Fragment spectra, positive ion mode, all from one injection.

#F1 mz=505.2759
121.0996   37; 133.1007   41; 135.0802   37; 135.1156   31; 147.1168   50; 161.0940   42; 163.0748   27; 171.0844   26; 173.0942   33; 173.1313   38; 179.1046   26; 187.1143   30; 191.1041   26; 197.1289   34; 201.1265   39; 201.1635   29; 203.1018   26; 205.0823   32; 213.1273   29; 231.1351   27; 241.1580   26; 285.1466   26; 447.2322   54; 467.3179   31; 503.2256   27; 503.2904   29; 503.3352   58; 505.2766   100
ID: Ion formula probably C26H42NaO8+. Confidence 0.63. Retention time: 4.4 min.
Peaks:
  133.1007 C10H13+
  135.0802 C9H11O+
  147.1168 C11H15+
  161.0940 C9H14NaO+
  163.0748 C10H11O2+
  173.0942 C10H14NaO+
  179.1046 C9H16NaO2+
  191.1041 C10H16NaO2+
  201.1265 C14H17O+
  201.1635 C15H21+
  205.0823 C10H14NaO3+
  213.1273 C15H17O+
  231.1351 C13H20NaO2+
  241.1580 C17H21O+
  285.1466 C16H22NaO3+
  505.2766 C26H42NaO8+ precursor

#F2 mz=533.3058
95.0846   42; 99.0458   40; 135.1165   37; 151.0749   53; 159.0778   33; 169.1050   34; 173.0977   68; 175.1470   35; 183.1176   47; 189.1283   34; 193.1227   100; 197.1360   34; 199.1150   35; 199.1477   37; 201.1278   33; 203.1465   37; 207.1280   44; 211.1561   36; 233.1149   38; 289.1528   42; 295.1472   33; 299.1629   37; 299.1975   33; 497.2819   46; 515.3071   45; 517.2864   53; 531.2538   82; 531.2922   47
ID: Ion formula probably C28H46NaO8+. This scan alone may not settle the call. Retention time: 4.1 min.

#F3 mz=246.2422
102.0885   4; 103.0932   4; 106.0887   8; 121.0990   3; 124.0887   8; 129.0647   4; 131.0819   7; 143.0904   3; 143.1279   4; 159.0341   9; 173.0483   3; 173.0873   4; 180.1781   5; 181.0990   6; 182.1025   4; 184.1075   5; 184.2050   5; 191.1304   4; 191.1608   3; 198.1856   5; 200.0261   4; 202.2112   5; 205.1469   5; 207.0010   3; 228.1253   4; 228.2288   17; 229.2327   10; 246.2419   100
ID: Ion formula probably C14H32NO2+. Retention time: 4.3 min.

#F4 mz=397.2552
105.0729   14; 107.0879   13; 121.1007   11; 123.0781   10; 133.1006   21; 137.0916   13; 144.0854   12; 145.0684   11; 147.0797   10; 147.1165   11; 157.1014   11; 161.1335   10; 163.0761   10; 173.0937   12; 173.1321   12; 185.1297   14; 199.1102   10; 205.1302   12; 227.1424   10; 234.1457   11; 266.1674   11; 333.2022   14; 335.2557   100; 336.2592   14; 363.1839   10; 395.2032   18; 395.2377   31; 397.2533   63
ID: By mass alone: 173.1321 C13H17+, 157.1014 C12H13+, 147.1165 C11H15+, 133.1006 C10H13+, 121.1007 C9H13+. Formula: undetermined. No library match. Retention time: 4.1 min.

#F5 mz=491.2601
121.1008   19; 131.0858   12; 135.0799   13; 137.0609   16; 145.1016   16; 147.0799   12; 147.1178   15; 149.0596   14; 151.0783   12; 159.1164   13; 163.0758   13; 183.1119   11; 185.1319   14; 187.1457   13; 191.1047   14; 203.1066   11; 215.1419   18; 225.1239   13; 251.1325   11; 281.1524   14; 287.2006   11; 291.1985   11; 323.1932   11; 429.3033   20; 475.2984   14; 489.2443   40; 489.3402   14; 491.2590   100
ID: Ion formula probably C25H40NaO8+. Retention time: 4.1 min.

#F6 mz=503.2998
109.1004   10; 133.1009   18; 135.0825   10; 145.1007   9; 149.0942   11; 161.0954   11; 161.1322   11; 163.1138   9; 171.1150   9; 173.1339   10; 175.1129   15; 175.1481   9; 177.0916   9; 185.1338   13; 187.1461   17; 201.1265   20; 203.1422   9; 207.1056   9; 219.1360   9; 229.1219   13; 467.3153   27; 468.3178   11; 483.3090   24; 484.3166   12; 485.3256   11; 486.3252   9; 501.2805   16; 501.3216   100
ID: Ion formula C29H43O7+; adduct and structure open. Much of the strong signal is not assigned to this ion. Retention time: 4.4 min.

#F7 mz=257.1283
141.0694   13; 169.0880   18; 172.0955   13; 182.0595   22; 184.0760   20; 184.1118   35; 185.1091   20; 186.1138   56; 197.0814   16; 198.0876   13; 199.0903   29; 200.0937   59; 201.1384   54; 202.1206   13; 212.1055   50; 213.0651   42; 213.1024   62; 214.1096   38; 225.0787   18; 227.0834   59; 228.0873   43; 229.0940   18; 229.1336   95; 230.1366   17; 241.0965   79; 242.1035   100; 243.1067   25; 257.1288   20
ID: Ion formula probably C15H17N2O2+. Confidence 0.82. Retention time: 4.3 min.
Peaks:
  141.0694 C11H9+
  169.0880 C12H11N+•
  182.0595 C12H8NO+ (C3H9NO lost)
  184.0760 C12H10NO+ (C3H7NO lost)
  184.1118 C13H14N+ (C2H3NO2 lost)
  200.0937 C12H12N2O+•
  201.1384 C13H17N2+ (C2O2 lost)
  213.0651 C12H9N2O2+ (C3H8 lost)
  213.1024 C13H13N2O+ (C2H4O lost)
  214.1096 C13H14N2O+•
  225.0787 C14H11NO2+•
  229.1336 C14H17N2O+ (CO lost)
  241.0965 C14H13N2O2+ (CH4 lost)
  257.1288 C15H17N2O2+ precursor

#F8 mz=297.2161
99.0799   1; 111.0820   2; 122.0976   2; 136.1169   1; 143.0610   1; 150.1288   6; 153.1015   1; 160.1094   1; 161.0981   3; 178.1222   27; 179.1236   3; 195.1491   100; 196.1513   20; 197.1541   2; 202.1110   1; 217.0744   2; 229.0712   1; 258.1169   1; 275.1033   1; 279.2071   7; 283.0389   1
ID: Ion C16H29N2O3+, likely [M+H]+ of C16H28N2O3; structure open. Confidence 0.79. Retention time: 4.4 min.
Peaks:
  178.1222 C11H16NO+
  195.1491 C11H19N2O+
  279.2071 C16H27N2O2+ (H2O lost)

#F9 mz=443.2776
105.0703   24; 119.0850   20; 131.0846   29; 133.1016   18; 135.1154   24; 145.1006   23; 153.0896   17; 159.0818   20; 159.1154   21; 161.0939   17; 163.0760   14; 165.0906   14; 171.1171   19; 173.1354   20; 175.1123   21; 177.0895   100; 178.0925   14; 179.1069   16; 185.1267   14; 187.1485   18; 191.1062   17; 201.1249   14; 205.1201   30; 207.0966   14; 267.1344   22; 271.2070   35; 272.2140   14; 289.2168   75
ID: Ion formula C27H39O5+; adduct and structure open. This scan alone may not settle the call. Retention time: 3.8 min.

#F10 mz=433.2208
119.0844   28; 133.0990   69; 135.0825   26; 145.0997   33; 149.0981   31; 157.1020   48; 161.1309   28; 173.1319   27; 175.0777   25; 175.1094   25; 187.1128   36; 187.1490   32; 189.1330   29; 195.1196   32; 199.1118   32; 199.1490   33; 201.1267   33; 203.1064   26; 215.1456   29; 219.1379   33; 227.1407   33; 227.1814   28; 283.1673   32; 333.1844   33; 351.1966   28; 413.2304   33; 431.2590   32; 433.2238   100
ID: Ion formula probably C24H33O7+. Retention time: 3.9 min.

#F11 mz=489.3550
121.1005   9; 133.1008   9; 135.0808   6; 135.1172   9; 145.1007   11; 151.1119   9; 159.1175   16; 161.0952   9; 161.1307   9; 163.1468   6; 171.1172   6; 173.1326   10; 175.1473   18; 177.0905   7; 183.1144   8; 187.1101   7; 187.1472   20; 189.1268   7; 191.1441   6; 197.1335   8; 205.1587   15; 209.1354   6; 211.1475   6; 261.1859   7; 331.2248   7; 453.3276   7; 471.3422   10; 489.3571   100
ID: Ion formula probably C30H49O5+. Confidence 0.86. Retention time: 4.1 min.
Peaks:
  121.1005 C9H13+
  133.1008 C10H13+
  135.0808 C9H11O+
  135.1172 C10H15+
  145.1007 C11H13+
  151.1119 C10H15O+
  159.1175 C12H15+
  161.0952 C11H13O+
  171.1172 C13H15+
  173.1326 C13H17+
  175.1473 C13H19+
  177.0905 C11H13O2+
  187.1472 C14H19+
  189.1268 C13H17O+
  205.1587 C14H21O+
  211.1475 C16H19+
  261.1859 C17H25O2+
  331.2248 C21H31O3+
  489.3571 C30H49O5+ precursor

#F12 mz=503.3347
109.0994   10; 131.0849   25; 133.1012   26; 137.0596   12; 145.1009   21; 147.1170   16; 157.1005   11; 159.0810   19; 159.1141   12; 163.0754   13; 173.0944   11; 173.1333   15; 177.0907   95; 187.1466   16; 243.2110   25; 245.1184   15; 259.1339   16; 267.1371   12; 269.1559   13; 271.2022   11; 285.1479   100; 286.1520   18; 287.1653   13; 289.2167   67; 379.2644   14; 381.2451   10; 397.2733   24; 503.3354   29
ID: Ion formula C30H47O6+; adduct and structure open. This scan alone may not settle the call. Confidence 0.92. Retention time: 3.8 min.
Peaks:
  131.0849 C10H11+
  133.1012 C10H13+
  137.0596 C8H9O2+
  145.1009 C11H13+
  147.1170 C11H15+
  157.1005 C12H13+
  159.0810 C11H11O+
  163.0754 C10H11O2+
  173.1333 C13H17+
  177.0907 C11H13O2+
  243.2110 C18H27+
  259.1339 C16H19O3+
  267.1371 C18H19O2+
  285.1479 C18H21O3+
  287.1653 C18H23O3+
  289.2167 C19H29O2+
  397.2733 C26H37O3+
  503.3354 C30H47O6+ precursor

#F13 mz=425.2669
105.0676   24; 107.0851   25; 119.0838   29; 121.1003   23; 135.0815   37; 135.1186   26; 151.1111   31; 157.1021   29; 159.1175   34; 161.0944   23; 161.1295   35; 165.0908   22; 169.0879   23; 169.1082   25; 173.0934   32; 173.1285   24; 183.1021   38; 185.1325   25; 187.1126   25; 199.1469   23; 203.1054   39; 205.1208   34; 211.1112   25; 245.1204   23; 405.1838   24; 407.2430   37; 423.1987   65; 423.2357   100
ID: Ion formula probably C27H37O4+. Another ion of the same compound would help confirm this. Much of the strong signal is not assigned to this ion. Retention time: 3.8 min.

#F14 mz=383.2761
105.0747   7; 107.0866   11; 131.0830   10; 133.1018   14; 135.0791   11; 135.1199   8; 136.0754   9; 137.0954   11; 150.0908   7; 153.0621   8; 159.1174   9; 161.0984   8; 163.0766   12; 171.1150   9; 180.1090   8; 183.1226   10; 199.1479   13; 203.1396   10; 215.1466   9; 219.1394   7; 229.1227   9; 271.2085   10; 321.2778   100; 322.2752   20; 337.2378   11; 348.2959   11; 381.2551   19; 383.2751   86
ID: Ion formula probably C20H40NaO5+. Another ion of the same compound would help confirm this. Confidence 0.80. Retention time: 4.5 min.
Peaks:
  133.1018 C10H13+
  137.0954 C9H13O+
  159.1174 C12H15+
  199.1479 C15H19+
  321.2778 C19H38NaO2+ (CH2O3 lost)
  383.2751 C20H40NaO5+ precursor

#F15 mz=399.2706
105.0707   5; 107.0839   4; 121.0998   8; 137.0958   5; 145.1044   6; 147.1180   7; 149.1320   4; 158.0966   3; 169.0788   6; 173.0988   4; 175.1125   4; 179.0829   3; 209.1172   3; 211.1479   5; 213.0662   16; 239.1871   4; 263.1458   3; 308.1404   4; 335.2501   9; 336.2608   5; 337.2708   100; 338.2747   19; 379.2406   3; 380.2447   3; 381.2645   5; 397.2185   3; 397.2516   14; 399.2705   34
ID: Ion formula probably C20H40NaO6+. This scan alone may not settle the call. Confidence 0.79. Retention time: 4.0 min.
Peaks:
  105.0707 C8H9+
  137.0958 C9H13O+
  149.1320 C11H17+
  175.1125 C12H15O+
  211.1479 C16H19+
  337.2708 C19H38NaO3+ (CH2O3 lost)
  399.2705 C20H40NaO6+ precursor

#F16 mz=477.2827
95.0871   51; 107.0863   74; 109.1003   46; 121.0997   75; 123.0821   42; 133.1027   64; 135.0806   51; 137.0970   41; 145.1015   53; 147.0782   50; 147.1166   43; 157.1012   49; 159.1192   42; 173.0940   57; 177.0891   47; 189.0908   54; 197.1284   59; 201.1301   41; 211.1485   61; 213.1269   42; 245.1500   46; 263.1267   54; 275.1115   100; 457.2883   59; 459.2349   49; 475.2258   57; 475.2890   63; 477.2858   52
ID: Ion formula probably C27H41O7+. This scan alone may not settle the call. Retention time: 3.9 min.

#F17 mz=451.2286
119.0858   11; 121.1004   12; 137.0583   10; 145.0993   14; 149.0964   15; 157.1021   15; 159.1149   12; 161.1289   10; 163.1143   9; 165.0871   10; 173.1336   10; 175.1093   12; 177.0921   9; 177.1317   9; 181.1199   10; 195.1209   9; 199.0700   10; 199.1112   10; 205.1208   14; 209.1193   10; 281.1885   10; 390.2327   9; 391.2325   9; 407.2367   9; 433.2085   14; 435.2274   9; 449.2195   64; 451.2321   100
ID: Ion formula C22H36NaO8+; adduct and structure open. This scan alone may not settle the call. Retention time: 3.8 min.

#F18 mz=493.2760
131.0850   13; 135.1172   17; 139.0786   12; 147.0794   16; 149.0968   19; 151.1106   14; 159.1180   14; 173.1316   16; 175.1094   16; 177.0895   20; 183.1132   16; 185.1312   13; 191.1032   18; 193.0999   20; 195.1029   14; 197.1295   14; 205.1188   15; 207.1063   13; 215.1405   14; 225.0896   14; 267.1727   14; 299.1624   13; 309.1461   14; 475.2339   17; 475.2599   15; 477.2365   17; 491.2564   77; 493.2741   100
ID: Ion formula probably C25H42NaO8+. Retention time: 3.9 min.

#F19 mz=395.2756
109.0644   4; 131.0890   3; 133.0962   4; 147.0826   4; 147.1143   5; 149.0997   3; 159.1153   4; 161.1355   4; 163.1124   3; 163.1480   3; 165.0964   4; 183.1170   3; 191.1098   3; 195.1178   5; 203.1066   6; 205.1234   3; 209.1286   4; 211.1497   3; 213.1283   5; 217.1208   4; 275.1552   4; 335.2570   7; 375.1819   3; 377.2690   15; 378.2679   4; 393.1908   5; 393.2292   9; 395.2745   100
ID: Ion formula probably C21H40NaO5+. Another ion of the same compound would help confirm this. Retention time: 4.1 min.

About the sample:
Organism or sample type: Atta texana
Acquired on: maXis
Material: fungus garden
Extract: dichloromethane-methanol (2:1)
Method: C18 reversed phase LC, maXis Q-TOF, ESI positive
Setting: fungus garden layer C
Title: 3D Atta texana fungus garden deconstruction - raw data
Keywords: Atta texana, Fungus-growing Atta texana
